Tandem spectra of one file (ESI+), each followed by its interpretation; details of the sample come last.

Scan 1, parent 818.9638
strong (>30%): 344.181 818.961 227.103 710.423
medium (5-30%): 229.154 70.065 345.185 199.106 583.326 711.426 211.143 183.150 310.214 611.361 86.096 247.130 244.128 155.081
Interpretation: Small ions: 86.096 C5H12N+, 70.065 C4H8N+. No confident formula. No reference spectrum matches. Retention time: 8.4 min.

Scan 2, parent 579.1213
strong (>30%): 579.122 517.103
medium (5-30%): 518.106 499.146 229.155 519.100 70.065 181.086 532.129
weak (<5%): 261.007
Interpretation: Neutral losses: C2H4O2 to 519.100. Small ions: 70.065 C4H8N+. No confident formula. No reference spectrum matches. Retention time: 8.5 min.

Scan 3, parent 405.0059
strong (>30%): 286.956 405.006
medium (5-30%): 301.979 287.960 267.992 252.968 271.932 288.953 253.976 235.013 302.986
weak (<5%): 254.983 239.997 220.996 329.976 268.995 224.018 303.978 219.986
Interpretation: Reads as inorganic or metal-containing ion. Retention time: 8.4 min.

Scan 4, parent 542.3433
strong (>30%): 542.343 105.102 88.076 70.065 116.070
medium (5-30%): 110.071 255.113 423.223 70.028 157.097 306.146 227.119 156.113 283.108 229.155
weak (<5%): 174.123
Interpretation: Small ions: 116.070 C5H10NO2+, 105.102 C4H13N2O+, 88.076 C4H10NO+, 70.065 C4H8N+, 70.028 C3H4NO+. Tentative formulas, best first: C27H48N3O8+ 0.14. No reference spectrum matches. Retention time: 8.4 min.

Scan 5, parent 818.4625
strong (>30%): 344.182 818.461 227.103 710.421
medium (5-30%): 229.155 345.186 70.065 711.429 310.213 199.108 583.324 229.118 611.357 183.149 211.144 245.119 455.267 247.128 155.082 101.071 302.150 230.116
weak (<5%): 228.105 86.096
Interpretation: Small ions: 101.071 C4H9N2O+, 70.065 C4H8N+. No confident formula. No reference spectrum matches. Retention time: 8.4 min.

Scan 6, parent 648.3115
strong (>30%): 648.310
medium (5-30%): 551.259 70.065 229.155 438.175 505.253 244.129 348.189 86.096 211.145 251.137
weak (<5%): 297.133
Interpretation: C31H43N7NaO7+; most likely C31H43N7O7 as [M+Na]+. No structure assigned. Likely class: Polypeptides. Retention time: 8.4 min.
Peak formulas, by exact mass: 70.065 C4H8N+; 86.096 C5H12N+; 648.310 C31H43N7NaO7+ (precursor)

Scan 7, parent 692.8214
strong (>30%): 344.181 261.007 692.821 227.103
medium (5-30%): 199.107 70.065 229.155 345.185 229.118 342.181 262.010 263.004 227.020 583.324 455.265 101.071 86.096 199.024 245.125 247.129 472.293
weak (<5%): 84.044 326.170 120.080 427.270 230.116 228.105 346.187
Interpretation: Small ions: 101.071 C4H9N2O+, 86.096 C5H12N+, 70.065 C4H8N+. No confident formula. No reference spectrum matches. Retention time: 8.5 min.

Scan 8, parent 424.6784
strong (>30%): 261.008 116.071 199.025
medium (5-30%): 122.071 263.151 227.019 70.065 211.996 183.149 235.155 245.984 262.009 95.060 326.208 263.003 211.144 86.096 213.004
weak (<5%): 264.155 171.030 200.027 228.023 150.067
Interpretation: Small ions: 116.071 C5H10NO2+, 95.060 C5H7N2+, 86.096 C5H12N+, 70.065 C4H8N+. No confident formula. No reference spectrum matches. Retention time: 8.5 min.

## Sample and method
Organism: Burkholderia
MS platform: impact
Preparation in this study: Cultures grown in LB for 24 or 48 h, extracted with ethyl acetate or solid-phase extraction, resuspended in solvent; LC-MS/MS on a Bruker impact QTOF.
This injection: medium: LB; strain: Burkholderia cenocepacia J2315; extract: solid-phase extraction; time: 24 h
Study: Burkholderia trimethoprim LB
Repository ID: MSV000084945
